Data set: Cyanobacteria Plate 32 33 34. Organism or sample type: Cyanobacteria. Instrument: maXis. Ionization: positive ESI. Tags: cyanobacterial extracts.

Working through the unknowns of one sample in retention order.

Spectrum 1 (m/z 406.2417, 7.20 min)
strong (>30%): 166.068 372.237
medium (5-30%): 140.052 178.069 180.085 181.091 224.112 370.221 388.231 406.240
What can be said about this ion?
Tentative composition C23H36NO3S+.
Assigned peaks: 180.085 = C10H14NS+; 181.091 = C10H15NS+•; 224.112 = C12H18NOS+; 370.221 = C23H32NOS+ (2 H2O lost); 388.231 = C23H34NO2S+ (H2O lost); 406.240 = C23H36NO3S+ precursor

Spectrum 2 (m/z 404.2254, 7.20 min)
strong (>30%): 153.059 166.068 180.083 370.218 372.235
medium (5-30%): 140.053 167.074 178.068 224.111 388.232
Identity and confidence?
Unassigned.

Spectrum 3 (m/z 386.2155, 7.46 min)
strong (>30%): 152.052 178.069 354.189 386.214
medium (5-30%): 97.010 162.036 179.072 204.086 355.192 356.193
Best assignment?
Losses from the precursor: CH4O to 354.189.

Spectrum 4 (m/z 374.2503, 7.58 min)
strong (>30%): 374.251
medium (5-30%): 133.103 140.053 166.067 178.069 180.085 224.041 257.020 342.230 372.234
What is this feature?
Tentative composition C23H36NOS+.

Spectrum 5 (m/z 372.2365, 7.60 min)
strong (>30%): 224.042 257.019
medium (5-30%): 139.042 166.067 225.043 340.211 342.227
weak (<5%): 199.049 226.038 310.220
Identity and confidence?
Losses from the precursor: CH2O to 342.227, CH4O to 340.211.

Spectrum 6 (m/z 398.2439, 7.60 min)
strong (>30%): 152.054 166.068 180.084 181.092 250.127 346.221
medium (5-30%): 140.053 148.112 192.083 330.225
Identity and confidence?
Fragments with one fitting formula: 148.112 C10H14N+.

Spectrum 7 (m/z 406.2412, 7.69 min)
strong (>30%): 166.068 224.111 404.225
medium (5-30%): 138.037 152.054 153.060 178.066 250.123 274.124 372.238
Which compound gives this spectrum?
Tentative composition C23H36NO3S+.
Assigned peaks: 138.037 = C7H8NS+; 224.111 = C12H18NOS+; 274.124 = C16H20NOS+

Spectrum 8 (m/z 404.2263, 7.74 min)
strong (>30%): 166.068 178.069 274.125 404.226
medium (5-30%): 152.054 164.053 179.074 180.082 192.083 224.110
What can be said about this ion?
Tentative composition C23H34NO3S+.
Assigned peaks: 164.053 = C9H10NS+; 192.083 = C11H14NS+; 224.110 = C12H18NOS+; 274.125 = C16H20NOS+; 404.226 = C23H34NO3S+ precursor

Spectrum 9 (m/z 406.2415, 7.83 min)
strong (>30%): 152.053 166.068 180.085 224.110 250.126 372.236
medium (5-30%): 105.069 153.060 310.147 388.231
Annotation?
Tentative composition C23H36NO3S+.
Assigned peaks: 105.069 = C8H9+; 180.085 = C10H14NS+; 224.110 = C12H18NOS+; 250.126 = C14H20NOS+; 310.147 = C16H24NO3S+ (C7H12 lost); 388.231 = C23H34NO2S+ (H2O lost)

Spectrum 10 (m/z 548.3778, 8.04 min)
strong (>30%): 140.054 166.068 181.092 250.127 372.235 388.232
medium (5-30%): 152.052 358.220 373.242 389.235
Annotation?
No annotation.

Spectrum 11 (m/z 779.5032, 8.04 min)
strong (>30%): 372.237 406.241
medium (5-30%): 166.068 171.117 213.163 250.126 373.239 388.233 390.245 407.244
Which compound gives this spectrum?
Fragments with one fitting formula: 171.117 C13H15+.

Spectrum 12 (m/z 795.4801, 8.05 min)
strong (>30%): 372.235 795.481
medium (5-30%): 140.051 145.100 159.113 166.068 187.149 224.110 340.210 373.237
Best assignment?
Not annotated.

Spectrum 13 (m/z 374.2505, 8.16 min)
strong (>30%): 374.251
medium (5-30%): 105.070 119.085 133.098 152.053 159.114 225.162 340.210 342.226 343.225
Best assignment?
[M+H]+ of C23H35NOS, probably Curacin A, C=CCC(CCC(C)=CC=CCCC=CC1CSC(C2CC2C)=N1)OC. Class: Fatty Acyls.
Assigned peaks: 105.070 = C8H9+; 119.085 = C9H11+; 225.162 = C17H21+; 340.210 = C22H30NS+ (CH6O lost); 342.226 = C22H32NS+ (CH4O lost); 374.251 = C23H36NOS+ precursor
Ranked candidates for C23H35NOS [M+H]+: Curacin A, C=CCC(CCC(C)=CC=CCCC=CC1CSC(C2CC2C)=N1)OC 0.71; other 0.29

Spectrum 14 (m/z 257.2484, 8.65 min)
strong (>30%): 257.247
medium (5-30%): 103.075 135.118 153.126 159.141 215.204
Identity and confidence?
C16H33O2+; most likely C16H32O2 as [M+H]+. No structure assigned.

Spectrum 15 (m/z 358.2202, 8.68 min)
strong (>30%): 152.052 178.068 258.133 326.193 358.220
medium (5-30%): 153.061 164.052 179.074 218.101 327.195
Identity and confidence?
C22H32NOS+; most likely C22H31NOS as [M+H]+. No structure assigned.
Assigned peaks: 164.052 = C9H10NS+; 218.101 = C13H16NS+; 326.193 = C21H28NS+ (CH4O lost); 358.220 = C22H32NOS+ precursor
Ranked candidates for C22H31NOS [M+H]+: C=CCC(CCC=CC=CCCC=Cc1csc(C2CC2C)n1)OC (in silico) 0.11; C=CCC(O)CCC(C)=CC=CCCC=Cc1csc(C2CC2C)n1 0.10; other 0.79

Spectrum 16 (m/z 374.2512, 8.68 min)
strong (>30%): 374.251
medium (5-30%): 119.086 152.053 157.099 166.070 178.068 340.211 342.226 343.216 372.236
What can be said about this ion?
C23H36NOS+; most likely C23H35NOS as [M+H]+. No structure assigned.

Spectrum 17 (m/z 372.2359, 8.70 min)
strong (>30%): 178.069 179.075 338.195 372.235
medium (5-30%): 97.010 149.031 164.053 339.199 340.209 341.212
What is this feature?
Tentative composition C23H34NOS+.
Assigned peaks: 97.010 = C5H5S+; 164.053 = C9H10NS+; 179.075 = C10H13NS+•; 338.195 = C22H28NS+ (CH6O lost); 340.209 = C22H30NS+ (CH4O lost); 372.235 = C23H34NOS+ precursor
Ranked candidates for C23H33NOS [M+H]+: C=CCC(CCC(C)=CC=CCCC=Cc1csc(C2CC2C)n1)OC 0.20; C=CCC(CCC(C)=CC=CCCC=Cc1nc(C2CC2C)cs1)OC 0.05; other 0.75

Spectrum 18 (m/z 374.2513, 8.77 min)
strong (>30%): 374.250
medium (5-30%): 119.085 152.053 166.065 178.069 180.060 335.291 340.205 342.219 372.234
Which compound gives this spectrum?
C23H36NOS+; most likely C23H35NOS as [M+H]+. No structure assigned.

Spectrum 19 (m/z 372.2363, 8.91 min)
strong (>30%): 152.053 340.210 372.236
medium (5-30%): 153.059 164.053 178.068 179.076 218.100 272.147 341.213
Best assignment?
C23H34NOS+; most likely C23H33NOS as [M+H]+. No structure assigned. Class: Azoles.
Assigned peaks: 164.053 = C9H10NS+; 179.076 = C10H13NS+•; 218.100 = C13H16NS+; 272.147 = C17H22NS+; 340.210 = C22H30NS+ (CH4O lost); 372.236 = C23H34NOS+ precursor
Ranked candidates for C23H33NOS [M+H]+: C=CCC(CCC(C)=CC=CCCC=Cc1csc(C2CC2C)n1)OC 0.44; C=CCC(CCC(C)=CC=CCCC=Cc1nc(C2CC2C)cs1)OC 0.10; other 0.46

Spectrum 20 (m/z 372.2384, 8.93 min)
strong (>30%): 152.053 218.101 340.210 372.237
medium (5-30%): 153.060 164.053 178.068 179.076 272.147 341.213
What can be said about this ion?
C23H34NOS+; most likely C23H33NOS as [M+H]+. No structure assigned. Class: Azoles.
Assigned peaks: 164.053 = C9H10NS+; 179.076 = C10H13NS+•; 218.101 = C13H16NS+; 272.147 = C17H22NS+; 340.210 = C22H30NS+ (CH4O lost); 372.237 = C23H34NOS+ precursor
Ranked candidates for C23H33NOS [M+H]+: C=CCC(CCC(C)=CC=CCCC=Cc1csc(C2CC2C)n1)OC 0.44; C=CCC(CCC(C)=CC=CCCC=Cc1nc(C2CC2C)cs1)OC 0.10; other 0.46

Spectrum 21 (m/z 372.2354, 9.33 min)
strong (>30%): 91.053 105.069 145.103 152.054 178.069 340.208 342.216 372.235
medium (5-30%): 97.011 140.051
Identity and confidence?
C23H34NOS+; most likely C23H33NOS as [M+H]+. No structure assigned. This scan alone may not settle the call.
Assigned peaks: 97.011 = C5H5S+; 105.069 = C8H9+; 340.208 = C22H30NS+ (CH4O lost); 372.235 = C23H34NOS+ precursor
Ranked candidates for C23H33NOS [M+H]+: C=CCC(CCC(C)=CC=CCCC=Cc1csc(C2CC2C)n1)OC 0.31; C=CCC(CCC(C)=CC=CCCC=Cc1nc(C2CC2C)cs1)OC 0.07; other 0.62

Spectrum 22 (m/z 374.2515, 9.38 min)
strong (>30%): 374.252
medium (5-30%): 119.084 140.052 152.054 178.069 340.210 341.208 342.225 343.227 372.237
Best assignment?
C23H36NOS+; most likely C23H35NOS as [M+H]+. No structure assigned.
Assigned peaks: 340.210 = C22H30NS+ (CH6O lost); 342.225 = C22H32NS+ (CH4O lost); 374.252 = C23H36NOS+ precursor
Ranked candidates for C23H35NOS [M+H]+: Curacin A, C=CCC(CCC(C)=CC=CCCC=CC1CSC(C2CC2C)=N1)OC 0.47; C=CCC(CCC(C)=CC=CCCC=Cc1csc(C(C)(C)C)n1)OC 0.12; C=CCCC1=NC(C=CCCC=CC=C(C)CCC(CC=C)OC)CS1 0.09; CCCC(CCC(C)=CC=CCCC=Cc1csc(C2CC2C)n1)OC 0.07; other 0.25

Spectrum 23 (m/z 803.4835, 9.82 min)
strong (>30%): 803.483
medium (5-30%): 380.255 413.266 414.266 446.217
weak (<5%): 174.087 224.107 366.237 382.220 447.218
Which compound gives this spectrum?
Unknown.

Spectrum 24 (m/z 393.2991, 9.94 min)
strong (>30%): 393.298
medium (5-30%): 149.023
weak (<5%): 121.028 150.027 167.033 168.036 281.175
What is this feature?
C22H42NaO4+; most likely C22H42O4 as [M+Na]+. No structure assigned.

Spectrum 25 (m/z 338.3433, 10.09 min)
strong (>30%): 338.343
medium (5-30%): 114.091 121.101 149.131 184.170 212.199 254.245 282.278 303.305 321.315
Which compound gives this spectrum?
A weak lead: FA 22:1 amide, C22H43NO, [M+H]+.
Assigned peaks: 114.091 = C6H12NO+; 121.101 = C9H13+; 184.170 = C11H22NO+; 212.199 = C13H26NO+; 282.278 = C18H36NO+ (C4H8 lost); 303.305 = C22H39+ (H2O + NH3 lost); 321.315 = C22H41O+ (NH3 lost); 338.343 = C22H44NO+ precursor

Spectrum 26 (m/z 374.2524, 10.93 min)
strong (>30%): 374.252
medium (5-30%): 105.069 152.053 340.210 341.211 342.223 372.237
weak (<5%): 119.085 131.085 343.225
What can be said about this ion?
C23H36NOS+; most likely C23H35NOS as [M+H]+. No structure assigned.
Assigned peaks: 105.069 = C8H9+; 119.085 = C9H11+; 131.085 = C10H11+; 340.210 = C22H30NS+ (CH6O lost); 342.223 = C22H32NS+ (CH4O lost); 374.252 = C23H36NOS+ precursor
Ranked candidates for C23H35NOS [M+H]+: Curacin A, C=CCC(CCC(C)=CC=CCCC=CC1CSC(C2CC2C)=N1)OC 0.47; CCCC(CCC(C)=CC=CCCC=Cc1csc(C2CC2C)n1)OC 0.11; C=CCC(CCC(C)=CC=CCCC=Cc1csc(C(C)(C)C)n1)OC 0.09; C=CCCC1=NC(C=CCCC=CC=C(C)CCC(CC=C)OC)CS1 0.09; other 0.24

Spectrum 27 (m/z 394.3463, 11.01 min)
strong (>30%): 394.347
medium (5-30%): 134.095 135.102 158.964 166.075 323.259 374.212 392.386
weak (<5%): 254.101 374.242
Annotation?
The ion is C28H44N+. This scan alone may not settle the call.

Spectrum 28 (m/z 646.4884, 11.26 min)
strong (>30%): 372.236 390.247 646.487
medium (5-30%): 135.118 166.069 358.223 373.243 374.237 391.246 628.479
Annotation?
Losses from the precursor: H2O to 628.479. Fragments with one fitting formula: 135.118 C10H15+.

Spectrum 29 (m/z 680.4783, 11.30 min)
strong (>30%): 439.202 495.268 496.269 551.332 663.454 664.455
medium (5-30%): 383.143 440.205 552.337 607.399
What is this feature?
[M+NH4]+ of C42H63O4P, probably Tris(2,4-di-tert-butylphenyl)phosphate, CC(C)(C)c1ccc(OP(=O)(Oc2ccc(C(C)(C)C)cc2C(C)(C)C)Oc2ccc(C(C)(C)C)cc2C(C)(C)C)c(C(C)(C)C)c1. Class: Organic phosphoric acids and derivatives.
Assigned peaks: 439.202 = C26H32O4P+; 495.268 = C30H40O4P+; 551.332 = C34H48O4P+; 552.337 = C34H49O4P+•; 663.454 = C42H64O4P+ (NH3 lost)
Ranked candidates for C42H63O4P [M+NH4]+: Tris(2,4-di-tert-butylphenyl)phosphate, CC(C)(C)c1ccc(OP(=O)(Oc2ccc(C(C)(C)C)cc2C(C)(C)C)Oc2ccc(C(C)(C)C)cc2C(C)(C)C)c(C(C)(C)C)c1 0.84; other 0.16

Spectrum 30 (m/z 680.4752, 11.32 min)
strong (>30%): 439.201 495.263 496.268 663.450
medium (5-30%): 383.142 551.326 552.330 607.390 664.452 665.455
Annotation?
[M+NH4]+ of C42H63O4P, probably Tris(2,4-di-tert-butylphenyl)phosphate, CC(C)(C)c1ccc(OP(=O)(Oc2ccc(C(C)(C)C)cc2C(C)(C)C)Oc2ccc(C(C)(C)C)cc2C(C)(C)C)c(C(C)(C)C)c1. Class: Organic phosphoric acids and derivatives.
Assigned peaks: 383.142 = C22H24O4P+; 439.201 = C26H32O4P+; 495.263 = C30H40O4P+; 551.326 = C34H48O4P+; 607.390 = C38H56O4P+ (C4H11N lost); 663.450 = C42H64O4P+ (NH3 lost)
Ranked candidates for C42H63O4P [M+NH4]+: Tris(2,4-di-tert-butylphenyl)phosphate, CC(C)(C)c1ccc(OP(=O)(Oc2ccc(C(C)(C)C)cc2C(C)(C)C)Oc2ccc(C(C)(C)C)cc2C(C)(C)C)c(C(C)(C)C)c1 0.83; other 0.17

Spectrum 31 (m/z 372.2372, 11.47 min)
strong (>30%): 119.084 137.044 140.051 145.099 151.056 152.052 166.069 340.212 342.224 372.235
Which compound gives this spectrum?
Losses from the precursor: CH2O to 342.224.

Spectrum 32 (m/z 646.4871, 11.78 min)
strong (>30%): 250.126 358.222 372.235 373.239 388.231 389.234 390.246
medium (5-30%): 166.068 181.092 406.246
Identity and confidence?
No confident match or formula.

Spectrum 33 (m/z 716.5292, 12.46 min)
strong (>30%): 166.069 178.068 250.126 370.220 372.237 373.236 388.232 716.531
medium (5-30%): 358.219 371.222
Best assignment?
No confident match or formula.
